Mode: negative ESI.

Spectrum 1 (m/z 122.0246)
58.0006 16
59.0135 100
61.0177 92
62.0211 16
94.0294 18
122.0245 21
Likely formula C6H5NO2 ([M-H]-, ion C6H4NO2-). Eluted at 11.6 min. CE 35.

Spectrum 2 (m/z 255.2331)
59.0135 98 C2H3O2-
156.9904 6
255.2327 100 precursor
Likely formula C16H32O2 ([M-H]-, ion C16H31O2-). Eluted at 11.7 min. CE 35.
Chance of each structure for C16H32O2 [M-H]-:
0.16 Tetradecyl acetate, CCCCCCCCCCCCCCOC(C)=O
0.04 tetradecan-2-yl acetate, CCCCCCCCCCCCC(C)OC(C)=O
0.80 other

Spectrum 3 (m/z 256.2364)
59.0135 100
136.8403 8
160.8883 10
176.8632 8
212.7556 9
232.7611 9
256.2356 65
Ion formula C16H31O2-; adduct and structure open. The selected precursor is its M+1 isotope peak. Eluted at 11.7 min. CE 35.

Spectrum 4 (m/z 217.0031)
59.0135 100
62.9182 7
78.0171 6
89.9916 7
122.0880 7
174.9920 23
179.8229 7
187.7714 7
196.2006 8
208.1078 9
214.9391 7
Neutral losses: C2H2O to 174.9920. Formula candidates: C4H11O6P2- 0.12. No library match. Eluted at 11.7 min. CE 35.

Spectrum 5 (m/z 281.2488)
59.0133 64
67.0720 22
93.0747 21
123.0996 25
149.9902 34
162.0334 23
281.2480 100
Tentative composition C18H33O2-. This scan alone may not settle the call. Eluted at 11.7 min. CE 35.

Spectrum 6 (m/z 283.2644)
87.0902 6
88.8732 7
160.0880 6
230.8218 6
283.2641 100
Tentative composition C18H35O2-. Eluted at 11.7 min. CE 35.

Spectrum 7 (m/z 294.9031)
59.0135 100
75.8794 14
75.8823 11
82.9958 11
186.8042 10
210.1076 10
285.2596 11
Likely salt cluster ion: C4H6O8ClK2-. This scan alone may not settle the call. Eluted at 11.7 min. CE 35.

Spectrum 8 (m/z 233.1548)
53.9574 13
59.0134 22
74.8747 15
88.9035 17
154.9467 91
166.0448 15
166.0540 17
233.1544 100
Tentative composition C15H21O2-. This scan alone may not settle the call. Much of the strong signal is not assigned to this ion. Eluted at 11.7 min. CE 35.

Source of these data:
Organism: Vibrio cholerae
Instrument: Thermo Fusion Orbitrap
Method: hilic neg
Strain: N16961 background
Material: bacterial cells
Run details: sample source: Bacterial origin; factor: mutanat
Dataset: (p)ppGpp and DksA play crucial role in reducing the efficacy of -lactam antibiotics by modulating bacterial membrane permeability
